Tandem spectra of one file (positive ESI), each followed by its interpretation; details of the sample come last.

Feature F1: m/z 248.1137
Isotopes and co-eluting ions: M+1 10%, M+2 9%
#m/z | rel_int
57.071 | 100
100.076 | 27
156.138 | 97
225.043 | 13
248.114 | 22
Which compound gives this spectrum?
Small ions: 100.076 C5H10NO+. Eluted at 28 s. Energy setting: 30.

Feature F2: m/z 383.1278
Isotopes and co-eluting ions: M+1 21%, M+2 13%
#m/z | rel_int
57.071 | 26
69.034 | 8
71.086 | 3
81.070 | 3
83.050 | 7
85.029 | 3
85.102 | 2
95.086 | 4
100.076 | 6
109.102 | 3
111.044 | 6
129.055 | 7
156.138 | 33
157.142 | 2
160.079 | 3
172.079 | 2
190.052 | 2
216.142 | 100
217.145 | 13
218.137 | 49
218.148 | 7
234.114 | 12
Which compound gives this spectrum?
Small ions: 156.138 C9H18NO+, 129.055 C6H9O3+, 111.044 C6H7O2+, 100.076 C5H10NO+, 83.050 C5H7O+, 69.034 C4H5O+. Eluted at 28 s. Energy setting: 30.

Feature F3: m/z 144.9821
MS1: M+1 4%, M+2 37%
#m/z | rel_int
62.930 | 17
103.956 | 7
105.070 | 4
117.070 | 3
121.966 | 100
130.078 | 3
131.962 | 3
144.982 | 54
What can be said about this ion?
Reads as inorganic or metal-containing ion. A better scan would help confirm this. (p = 0.78). Eluted at 27 s. Energy setting: 30.

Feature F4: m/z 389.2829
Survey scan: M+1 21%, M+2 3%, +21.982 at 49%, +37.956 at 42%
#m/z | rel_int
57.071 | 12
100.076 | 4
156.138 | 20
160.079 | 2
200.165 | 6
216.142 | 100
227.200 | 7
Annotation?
Tentative formulas, best first: C20H41N2O3S+ (score 0.69, explains 84%). If right, neutral C20H40N2O3S, [M+H]+. Assuming C20H41N2O3S+: assigned ions: 227.200 C14H27O2+, 216.142 C11H22NOS+, 200.165 C11H22NO2+, 156.138 C9H18NO+, 57.071 C4H9+. Eluted at 28 s. Energy setting: 30.

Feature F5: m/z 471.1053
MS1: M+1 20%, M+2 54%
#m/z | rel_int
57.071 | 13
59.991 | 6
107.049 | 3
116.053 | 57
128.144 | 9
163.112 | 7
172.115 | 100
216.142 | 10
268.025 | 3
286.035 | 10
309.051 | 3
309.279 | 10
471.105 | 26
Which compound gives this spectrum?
Likely aluminium adduct ion: AlC17H25O12Na+. (p = 0.61). Eluted at 28 s. Energy setting: 30.

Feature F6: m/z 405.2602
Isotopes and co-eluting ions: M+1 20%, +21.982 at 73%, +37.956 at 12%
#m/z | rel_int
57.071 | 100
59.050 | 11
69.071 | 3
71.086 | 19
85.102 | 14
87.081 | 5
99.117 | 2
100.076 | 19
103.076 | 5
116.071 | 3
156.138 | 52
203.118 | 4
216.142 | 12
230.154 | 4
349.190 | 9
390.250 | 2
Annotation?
Small ions: 156.138 C9H18NO+, 103.076 C5H11O2+, 100.076 C5H10NO+, 85.102 C6H13+, 71.086 C5H11+. Eluted at 29 s. Energy setting: 30.

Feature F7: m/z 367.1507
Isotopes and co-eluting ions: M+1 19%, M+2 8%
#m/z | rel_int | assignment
57.071 | 3 | 
144.102 | 2 | 
194.009 | 32 | C9H8NS2+
200.165 | 100 | C11H22NO2+
Annotation?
Best ion formula, uncertain: C18H27N2O2S2+. Class: Benzothiazoles. (p = 0.59). Eluted at 28 s. Energy setting: 30.
Candidates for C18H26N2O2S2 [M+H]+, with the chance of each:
  CC(C)CN(CC(C)C)C(=O)OCCSc1nc2ccccc2s1 (in silico) 0.06
  CCCCN(CCCC)C(=O)OCCSc1nc2ccccc2s1 (in silico) 0.04
  not listed 0.90

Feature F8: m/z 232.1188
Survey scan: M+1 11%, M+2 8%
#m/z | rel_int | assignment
57.071 | 2 | C4H9+
61.011 | 1 | C2H5S+
116.053 | 1 | C5H10NS+
119.994 | 3 | C3H6NS2+
156.138 | 1 | 
176.056 | 15 | C7H14NS2+ loss of C4H8
232.119 | 100 | precursor
Which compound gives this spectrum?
Best ion formula, uncertain: C11H22NS2+. (p = 0.82). Eluted at 28 s. Energy setting: 30.
Candidates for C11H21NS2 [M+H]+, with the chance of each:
  N,N-dibutyl-1,3-dithiol-4-amine, CCCCN(CCCC)C1=CSCS1 0.12
  3-octyl-1,3-thiazolidine-2-thione, CCCCCCCCN1CCSC1=S 0.12
  not listed 0.76

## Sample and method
Organism: Mus musculus
Instrument: Thermo Q Exactive HF-X Orbitrap
Genotype: wild type
Material: Liver
Extract: acetonitrile/methanol/water 4/4/2
Method: HILIC positive mode
Treatment: fed (control)
This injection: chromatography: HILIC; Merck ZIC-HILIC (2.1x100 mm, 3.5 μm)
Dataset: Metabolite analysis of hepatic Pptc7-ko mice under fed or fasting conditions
